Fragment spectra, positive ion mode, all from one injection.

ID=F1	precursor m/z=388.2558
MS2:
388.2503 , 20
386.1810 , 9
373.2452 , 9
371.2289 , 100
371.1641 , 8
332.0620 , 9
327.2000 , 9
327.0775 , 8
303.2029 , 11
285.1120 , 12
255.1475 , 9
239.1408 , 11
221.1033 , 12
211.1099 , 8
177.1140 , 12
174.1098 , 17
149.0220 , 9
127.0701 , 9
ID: [M+NH4]+ of C16H34O9, probably Octaethylene glycol, OCCOCCOCCOCCOCCOCCOCCOCCO. Class: Organooxygen compounds. A better scan would help confirm this. (p = 0.82). Eluted at 2.4 min.
Candidates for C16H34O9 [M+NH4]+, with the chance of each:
  Octaethylene glycol, OCCOCCOCCOCCOCCOCCOCCOCCO: 0.82
  none of these: 0.18
Assigned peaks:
  149.0220 C8H5O3+
  211.1099 C15H15O+
  327.2000 C14H31O8+
  371.2289 C16H35O9+
  388.2503 precursor

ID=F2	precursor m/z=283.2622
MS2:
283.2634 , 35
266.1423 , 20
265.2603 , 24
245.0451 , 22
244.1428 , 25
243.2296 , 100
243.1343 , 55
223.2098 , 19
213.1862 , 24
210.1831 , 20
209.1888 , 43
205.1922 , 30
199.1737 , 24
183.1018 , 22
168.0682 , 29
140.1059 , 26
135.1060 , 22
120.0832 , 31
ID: Tentative composition C18H35O2+. Much of the strong signal is not assigned to this ion. Eluted at 2.4 min.

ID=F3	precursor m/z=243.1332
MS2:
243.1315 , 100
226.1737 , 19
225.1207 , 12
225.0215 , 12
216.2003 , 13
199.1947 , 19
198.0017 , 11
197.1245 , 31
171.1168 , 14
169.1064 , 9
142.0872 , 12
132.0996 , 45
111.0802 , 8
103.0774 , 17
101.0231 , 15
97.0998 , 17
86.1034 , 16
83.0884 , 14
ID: Ion C11H19N2O4+, likely [M+H]+ of C11H18N2O4; structure open. Eluted at 2.4 min.

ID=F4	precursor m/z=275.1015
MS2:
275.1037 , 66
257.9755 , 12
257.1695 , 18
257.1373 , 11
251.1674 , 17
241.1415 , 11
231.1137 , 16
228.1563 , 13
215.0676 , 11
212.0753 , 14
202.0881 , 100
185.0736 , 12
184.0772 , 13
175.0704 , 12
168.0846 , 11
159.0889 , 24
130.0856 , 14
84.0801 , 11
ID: Tentative composition C14H15N2O4+. A better scan would help confirm this. Eluted at 2.4 min.

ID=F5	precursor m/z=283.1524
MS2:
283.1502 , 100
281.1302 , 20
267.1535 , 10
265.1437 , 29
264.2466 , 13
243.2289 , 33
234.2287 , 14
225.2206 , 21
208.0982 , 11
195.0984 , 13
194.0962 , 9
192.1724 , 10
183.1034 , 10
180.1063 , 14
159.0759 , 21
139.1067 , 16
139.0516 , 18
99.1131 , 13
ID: Tentative composition C15H23O5+. A better scan would help confirm this. Much of the strong signal is not assigned to this ion. Eluted at 2.4 min.

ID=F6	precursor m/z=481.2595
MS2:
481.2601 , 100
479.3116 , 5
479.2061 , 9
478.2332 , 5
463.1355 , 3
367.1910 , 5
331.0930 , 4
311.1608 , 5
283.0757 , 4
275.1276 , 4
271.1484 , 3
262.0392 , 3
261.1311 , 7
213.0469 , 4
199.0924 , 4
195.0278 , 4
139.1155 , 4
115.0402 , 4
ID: Tentative composition C20H42NaO11+. This ion alone may not settle the call. Eluted at 2.5 min.

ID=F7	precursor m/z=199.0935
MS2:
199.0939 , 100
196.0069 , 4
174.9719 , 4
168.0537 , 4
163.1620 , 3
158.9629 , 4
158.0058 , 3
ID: The ion is C8H16NaO4+. This ion alone may not settle the call. Eluted at 2.5 min.

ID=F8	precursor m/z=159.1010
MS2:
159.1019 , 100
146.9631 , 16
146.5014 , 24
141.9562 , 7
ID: Tentative composition C8H15O3+. A better scan would help confirm this. Eluted at 2.5 min.

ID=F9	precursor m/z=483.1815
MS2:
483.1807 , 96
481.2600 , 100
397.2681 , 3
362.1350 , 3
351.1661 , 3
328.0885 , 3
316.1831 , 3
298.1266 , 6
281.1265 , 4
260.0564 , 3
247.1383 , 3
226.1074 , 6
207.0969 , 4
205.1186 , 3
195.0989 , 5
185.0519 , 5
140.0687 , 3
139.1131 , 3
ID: The ion is C21H32NaO11+. This ion alone may not settle the call. Eluted at 2.5 min.

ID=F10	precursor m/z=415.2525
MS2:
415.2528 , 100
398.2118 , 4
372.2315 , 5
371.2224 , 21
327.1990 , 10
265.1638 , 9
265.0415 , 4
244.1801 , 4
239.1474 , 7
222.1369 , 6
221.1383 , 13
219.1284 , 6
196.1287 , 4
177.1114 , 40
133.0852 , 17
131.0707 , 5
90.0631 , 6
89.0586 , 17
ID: [M+H]+ of C18H38O10, probably Nonaethylene glycol, OCCOCCOCCOCCOCCOCCOCCOCCOCCO. Class: Organooxygen compounds. (p = 0.79). Eluted at 2.6 min.
Candidates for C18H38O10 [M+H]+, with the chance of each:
  Nonaethylene glycol, OCCOCCOCCOCCOCCOCCOCCOCCOCCO: 0.79
  OCCOCCOCCOCC(COCCO)COCCOCCOCCO: 0.08
  OCCOCCOCCOCCOCCOCC(O)CCC(CO)(CO)CO: 0.04
  none of these: 0.09
Assigned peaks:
  89.0586 C4H9O2+
  131.0707 C6H11O3+
  133.0852 C6H13O3+
  177.1114 C8H17O4+
  221.1383 C10H21O5+
  239.1474 C10H23O6+
  265.1638 C12H25O6+
  327.1990 C14H31O8+
  415.2528 precursor

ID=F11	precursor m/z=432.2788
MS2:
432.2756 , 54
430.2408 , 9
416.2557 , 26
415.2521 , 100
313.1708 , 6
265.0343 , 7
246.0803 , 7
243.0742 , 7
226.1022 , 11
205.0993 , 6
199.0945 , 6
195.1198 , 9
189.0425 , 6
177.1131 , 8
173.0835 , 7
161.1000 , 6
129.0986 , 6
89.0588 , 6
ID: [M+NH4]+ of C18H38O10, probably Nonaethylene glycol, OCCOCCOCCOCCOCCOCCOCCOCCOCCO. Class: Organooxygen compounds. A better scan would help confirm this. (p = 0.81). Eluted at 2.6 min.
Candidates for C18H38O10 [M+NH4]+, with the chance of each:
  Nonaethylene glycol, OCCOCCOCCOCCOCCOCCOCCOCCOCCO: 0.81
  none of these: 0.19
Assigned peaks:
  89.0588 C4H9O2+
  199.0945 C10H15O4+
  205.0993 C16H13+
  246.0803 C6H16NO9+
  415.2521 C18H39O10+
  432.2756 precursor

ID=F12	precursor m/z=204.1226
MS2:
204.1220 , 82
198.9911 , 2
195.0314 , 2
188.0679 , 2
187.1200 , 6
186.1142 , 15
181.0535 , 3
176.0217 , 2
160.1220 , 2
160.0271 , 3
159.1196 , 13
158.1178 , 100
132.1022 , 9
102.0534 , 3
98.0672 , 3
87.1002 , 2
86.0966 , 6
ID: The ion is C9H18NO4+. Class: Carboxylic acids and derivatives. A better scan would help confirm this. (p = 0.98). Eluted at 2.6 min.
Assigned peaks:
  86.0966 C5H12N+
  132.1022 C6H14NO2+
  158.1178 C8H16NO2+
  204.1220 precursor

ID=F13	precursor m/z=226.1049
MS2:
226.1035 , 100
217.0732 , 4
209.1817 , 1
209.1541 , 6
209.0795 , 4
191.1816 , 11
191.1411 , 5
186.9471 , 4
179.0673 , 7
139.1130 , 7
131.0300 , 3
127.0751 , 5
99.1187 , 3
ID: Tentative composition C9H17NNaO4+. This ion alone may not settle the call. Eluted at 2.6 min.

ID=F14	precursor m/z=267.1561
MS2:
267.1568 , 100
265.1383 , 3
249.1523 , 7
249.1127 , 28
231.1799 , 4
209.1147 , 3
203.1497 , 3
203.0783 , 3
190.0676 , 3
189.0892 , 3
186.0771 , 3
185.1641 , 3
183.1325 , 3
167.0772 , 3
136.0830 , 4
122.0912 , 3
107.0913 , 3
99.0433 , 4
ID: Tentative composition C15H23O4+. A better scan would help confirm this. Eluted at 2.6 min.

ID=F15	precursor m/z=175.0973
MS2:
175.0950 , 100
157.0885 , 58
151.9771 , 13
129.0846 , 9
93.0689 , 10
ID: The ion is C8H15O4+. A better scan would help confirm this. Eluted at 2.6 min.

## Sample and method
Organism: Homo sapiens
Acquired on: maXis
Preparation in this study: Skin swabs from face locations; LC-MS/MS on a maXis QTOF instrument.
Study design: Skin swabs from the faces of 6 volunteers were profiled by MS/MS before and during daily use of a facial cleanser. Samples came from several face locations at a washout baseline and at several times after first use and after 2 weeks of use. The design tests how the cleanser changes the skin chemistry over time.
Material: facial skin swab
Treatment: Colgate facial cleanser
Time: day 14, 4 hours after use
Study: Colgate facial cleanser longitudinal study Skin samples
